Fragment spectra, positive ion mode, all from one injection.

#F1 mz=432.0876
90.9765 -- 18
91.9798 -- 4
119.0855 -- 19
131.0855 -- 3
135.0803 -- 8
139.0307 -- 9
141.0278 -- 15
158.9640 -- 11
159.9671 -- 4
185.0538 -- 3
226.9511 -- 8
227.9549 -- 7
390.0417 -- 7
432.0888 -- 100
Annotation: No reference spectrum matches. No confident formula. Precursor loses C3H6 to 390.0417. RT 7.0 min.

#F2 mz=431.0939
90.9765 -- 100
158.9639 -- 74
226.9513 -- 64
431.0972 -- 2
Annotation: Ion formula probably C19H20NaO10+. This scan alone may not settle the call. Some main peaks are unassigned, so the spectrum may be mixed. RT 7.0 min.

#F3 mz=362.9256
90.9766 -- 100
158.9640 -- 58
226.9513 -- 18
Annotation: Reads as inorganic or metal-containing ion. RT 7.0 min.

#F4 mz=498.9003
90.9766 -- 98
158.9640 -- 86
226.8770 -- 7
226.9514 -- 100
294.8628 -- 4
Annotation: Probably not a sample metabolite as such: salt cluster ion, C7H3O10F6Na6+. RT 7.0 min.

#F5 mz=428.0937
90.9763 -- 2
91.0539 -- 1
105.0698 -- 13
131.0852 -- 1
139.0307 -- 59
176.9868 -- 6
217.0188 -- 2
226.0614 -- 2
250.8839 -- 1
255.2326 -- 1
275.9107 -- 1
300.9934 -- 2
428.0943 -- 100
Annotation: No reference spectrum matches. No confident formula. RT 7.1 min.

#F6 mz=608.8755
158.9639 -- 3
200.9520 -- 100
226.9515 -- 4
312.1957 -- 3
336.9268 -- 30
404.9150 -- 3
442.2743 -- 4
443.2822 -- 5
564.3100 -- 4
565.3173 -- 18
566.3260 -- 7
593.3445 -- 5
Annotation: Reads as inorganic or metal-containing ion. RT 7.1 min.

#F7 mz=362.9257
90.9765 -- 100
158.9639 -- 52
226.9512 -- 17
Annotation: Probably not a sample metabolite as such: salt cluster ion, C5H5O10Na6+. RT 7.1 min.

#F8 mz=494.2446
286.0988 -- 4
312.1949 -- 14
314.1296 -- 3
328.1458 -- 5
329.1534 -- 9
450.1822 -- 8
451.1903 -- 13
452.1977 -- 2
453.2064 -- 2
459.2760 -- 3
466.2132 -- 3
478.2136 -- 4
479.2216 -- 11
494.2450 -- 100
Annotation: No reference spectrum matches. Candidate ion formulas, none certain: C29H37NO4P+, score 0.30. Precursor loses C2H4 to 466.2132, C3H6 to 452.1977. RT 7.2 min.

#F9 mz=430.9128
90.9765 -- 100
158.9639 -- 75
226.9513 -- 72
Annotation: Probably not a sample metabolite as such: salt cluster ion, C6H6O12Na7+. RT 7.2 min.

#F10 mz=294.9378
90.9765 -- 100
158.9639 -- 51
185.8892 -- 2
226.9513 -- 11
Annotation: Reads as inorganic or metal-containing ion. RT 7.2 min.

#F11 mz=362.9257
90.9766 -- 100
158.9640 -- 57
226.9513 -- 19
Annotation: Reads as inorganic or metal-containing ion. RT 7.2 min.

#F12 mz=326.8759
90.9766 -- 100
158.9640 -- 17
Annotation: Probably not a sample metabolite as such: salt cluster ion, C2H6O6Cl2Na4K+. RT 7.2 min.

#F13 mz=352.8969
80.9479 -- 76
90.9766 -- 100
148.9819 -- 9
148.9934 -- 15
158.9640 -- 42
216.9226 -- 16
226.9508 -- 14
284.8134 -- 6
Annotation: Reads as inorganic or metal-containing ion. RT 7.3 min.

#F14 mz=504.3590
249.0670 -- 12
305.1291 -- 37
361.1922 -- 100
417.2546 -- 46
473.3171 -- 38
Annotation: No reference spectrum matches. Candidate ion formulas, none certain: C30H51NO3P+, score 0.27. Precursor loses CH5N to 473.3171. RT 7.3 min.

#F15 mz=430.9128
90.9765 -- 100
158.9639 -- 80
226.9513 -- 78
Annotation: Probably not a sample metabolite as such: salt cluster ion, C6H6O12Na7+. RT 7.3 min.

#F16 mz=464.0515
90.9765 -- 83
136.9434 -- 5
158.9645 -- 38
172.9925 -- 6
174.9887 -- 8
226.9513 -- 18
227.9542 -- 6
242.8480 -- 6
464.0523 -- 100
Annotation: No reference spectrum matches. Candidate ion formulas, none certain: C15H19N3O10PS+, score 0.16. RT 7.3 min.

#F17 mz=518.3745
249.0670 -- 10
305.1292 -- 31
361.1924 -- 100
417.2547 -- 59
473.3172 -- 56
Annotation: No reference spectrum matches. Candidate ion formulas, none certain: C31H53NO3P+, score 0.27. Precursor loses C2H7N to 473.3172. RT 7.3 min.

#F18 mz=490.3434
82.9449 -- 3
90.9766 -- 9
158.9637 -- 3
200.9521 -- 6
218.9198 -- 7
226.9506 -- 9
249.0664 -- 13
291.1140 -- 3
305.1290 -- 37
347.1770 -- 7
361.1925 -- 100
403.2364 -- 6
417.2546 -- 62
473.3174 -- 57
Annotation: Ion formula probably C29H49NO3P+. RT 7.3 min.
Possible structures for C29H45O3P [M+NH4]+ (probability): bis(2,4-ditert-butylphenyl) methyl phosphite, COP(Oc1ccc(C(C)(C)C)cc1C(C)(C)C)Oc1ccc(C(C)(C)C)cc1C(C)(C)C (0.30); CC(C)(C)c1ccc(OP(C)(=O)Oc2ccc(C(C)(C)C)cc2C(C)(C)C)c(C(C)(C)C)c1 (0.11); none of these (0.59)
Peak formulas, by exact mass: 473.3174: C29H46O3P+ (loss of NH3); 417.2546: C25H38O3P+ (loss of C4H11N); 361.1925: C21H30O3P+; 347.1770: C20H28O3P+; 305.1290: C17H22O3P+; 249.0664: C13H14O3P+

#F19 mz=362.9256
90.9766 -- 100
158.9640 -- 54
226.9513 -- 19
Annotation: Reads as inorganic or metal-containing ion. RT 7.3 min.

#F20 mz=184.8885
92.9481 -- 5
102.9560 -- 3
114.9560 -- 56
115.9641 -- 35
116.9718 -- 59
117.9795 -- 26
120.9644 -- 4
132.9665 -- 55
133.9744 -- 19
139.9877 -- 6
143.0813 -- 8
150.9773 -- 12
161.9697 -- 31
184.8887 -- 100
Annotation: Reads as inorganic or metal-containing ion. RT 7.3 min.

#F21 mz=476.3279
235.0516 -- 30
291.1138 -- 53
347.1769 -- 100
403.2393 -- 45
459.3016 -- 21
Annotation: Tentatively bis(2,4-ditert-butylphenyl) hydrogen phosphite, CC(C)(C)c1ccc(OP(O)Oc2ccc(C(C)(C)C)cc2C(C)(C)C)c(C(C)(C)C)c1 (C28H43O3P, [M+NH4]+). RT 7.4 min.
Possible structures for C28H43O3P [M+NH4]+ (probability): bis(2,4-ditert-butylphenyl) hydrogen phosphite, CC(C)(C)c1ccc(OP(O)Oc2ccc(C(C)(C)C)cc2C(C)(C)C)c(C(C)(C)C)c1 (0.57); none of these (0.43)
Peak formulas, by exact mass: 459.3016: C28H44O3P+ (loss of NH3); 403.2393: C24H36O3P+ (loss of C4H11N); 347.1769: C20H28O3P+; 291.1138: C16H20O3P+; 235.0516: C12H12O3P+

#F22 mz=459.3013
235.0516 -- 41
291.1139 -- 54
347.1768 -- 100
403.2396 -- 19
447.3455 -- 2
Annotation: Ion C28H44O3P+, likely [M+H]+ of C28H43O3P; structure open. Likely class: Benzene and substituted derivatives. RT 7.4 min.
Possible structures for C28H43O3P [M+H]+ (probability): bis(2,4-ditert-butylphenyl) hydrogen phosphite, CC(C)(C)c1ccc(OP(O)Oc2ccc(C(C)(C)C)cc2C(C)(C)C)c(C(C)(C)C)c1 (0.49); bis(3,5-ditert-butylphenyl) hydrogen phosphite, CC(C)(C)c1cc(OP(O)Oc2cc(C(C)(C)C)cc(C(C)(C)C)c2)cc(C(C)(C)C)c1 (0.03); bis(3,4-ditert-butylphenyl) hydrogen phosphite, CC(C)(C)c1ccc(OP(O)Oc2ccc(C(C)(C)C)c(C(C)(C)C)c2)cc1C(C)(C)C (0.03); none of these (0.45)
Peak formulas, by exact mass: 403.2396: C24H36O3P+ (loss of C4H8); 347.1768: C20H28O3P+; 291.1139: C16H20O3P+; 235.0516: C12H12O3P+

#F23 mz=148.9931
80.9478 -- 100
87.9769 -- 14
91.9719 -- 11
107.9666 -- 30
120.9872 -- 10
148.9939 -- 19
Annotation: Reads as inorganic or metal-containing ion. RT 7.4 min.

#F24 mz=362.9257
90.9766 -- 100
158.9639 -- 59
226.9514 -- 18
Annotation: Reads as inorganic or metal-containing ion. RT 7.4 min.

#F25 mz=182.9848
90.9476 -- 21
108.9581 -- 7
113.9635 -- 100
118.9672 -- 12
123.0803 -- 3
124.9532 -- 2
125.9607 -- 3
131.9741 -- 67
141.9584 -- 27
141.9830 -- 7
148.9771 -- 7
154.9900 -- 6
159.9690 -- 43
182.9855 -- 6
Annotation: Reads as inorganic or metal-containing ion. RT 7.4 min.

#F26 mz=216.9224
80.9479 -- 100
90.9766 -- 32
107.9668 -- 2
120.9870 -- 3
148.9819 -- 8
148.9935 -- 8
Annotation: Probably not a sample metabolite as such: salt cluster ion, C2H2O4ClNa4+. RT 7.6 min.

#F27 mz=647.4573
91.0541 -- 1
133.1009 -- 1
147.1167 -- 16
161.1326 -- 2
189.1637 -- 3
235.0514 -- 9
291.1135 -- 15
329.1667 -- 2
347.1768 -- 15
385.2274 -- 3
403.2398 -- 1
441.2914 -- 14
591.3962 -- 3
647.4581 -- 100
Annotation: Tentatively Irgafos 168, CC(C)(C)c1ccc(OP(Oc2ccc(C(C)(C)C)cc2C(C)(C)C)Oc2ccc(C(C)(C)C)cc2C(C)(C)C)c(C(C)(C)C)c1 (C42H63O3P, [M+H]+). RT 7.7 min.
Possible structures for C42H63O3P [M+H]+ (probability): Irgafos 168, CC(C)(C)c1ccc(OP(Oc2ccc(C(C)(C)C)cc2C(C)(C)C)Oc2ccc(C(C)(C)C)cc2C(C)(C)C)c(C(C)(C)C)c1 (0.62); tris(3,5-ditert-butylphenyl) phosphite, CC(C)(C)c1cc(OP(Oc2cc(C(C)(C)C)cc(C(C)(C)C)c2)Oc2cc(C(C)(C)C)cc(C(C)(C)C)c2)cc(C(C)(C)C)c1 (0.04); none of these (0.34)
Peak formulas, by exact mass: 647.4581: C42H64O3P+ precursor; 591.3962: C38H56O3P+ (loss of C4H8); 403.2398: C24H36O3P+; 347.1768: C20H28O3P+; 291.1135: C16H20O3P+; 235.0514: C12H12O3P+; 189.1637: C14H21+; 161.1326: C12H17+; 147.1167: C11H15+; 91.0541: C7H7+

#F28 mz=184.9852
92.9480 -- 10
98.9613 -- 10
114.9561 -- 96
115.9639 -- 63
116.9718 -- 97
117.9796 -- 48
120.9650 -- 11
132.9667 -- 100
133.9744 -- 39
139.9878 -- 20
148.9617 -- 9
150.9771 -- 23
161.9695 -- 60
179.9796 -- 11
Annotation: Reads as inorganic or metal-containing ion. RT 7.7 min.

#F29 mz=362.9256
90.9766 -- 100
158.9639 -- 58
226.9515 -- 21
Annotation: Reads as inorganic or metal-containing ion. RT 7.9 min.

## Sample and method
Species: Homo sapiens
Acquired on: Q Exactive
Study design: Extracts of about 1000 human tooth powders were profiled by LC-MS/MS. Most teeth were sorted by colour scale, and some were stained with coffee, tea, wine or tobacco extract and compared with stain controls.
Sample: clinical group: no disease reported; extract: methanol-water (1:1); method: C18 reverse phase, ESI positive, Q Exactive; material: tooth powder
Dataset: phase2 1000 teeth
